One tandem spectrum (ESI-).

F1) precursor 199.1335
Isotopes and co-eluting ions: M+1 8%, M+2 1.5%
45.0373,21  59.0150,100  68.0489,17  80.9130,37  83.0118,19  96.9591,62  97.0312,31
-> Tentative composition C11H19O3-. Much of the strong signal is not assigned to this ion. Retention 1.1 min. Energy setting: 30.

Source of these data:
MS platform: ABI Sciex 6600 TripleTOF
Preparation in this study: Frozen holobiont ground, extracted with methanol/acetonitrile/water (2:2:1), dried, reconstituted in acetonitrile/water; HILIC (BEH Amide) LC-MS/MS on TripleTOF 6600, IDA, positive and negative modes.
Run type: pooled QC
Method: HILIC, negative mode
This injection: chromatography: HILIC; ACQUITY UPLC BEH Amide (100 x 2.1mm,1.7um); sample source: holobiont; material: Holobiont
Study: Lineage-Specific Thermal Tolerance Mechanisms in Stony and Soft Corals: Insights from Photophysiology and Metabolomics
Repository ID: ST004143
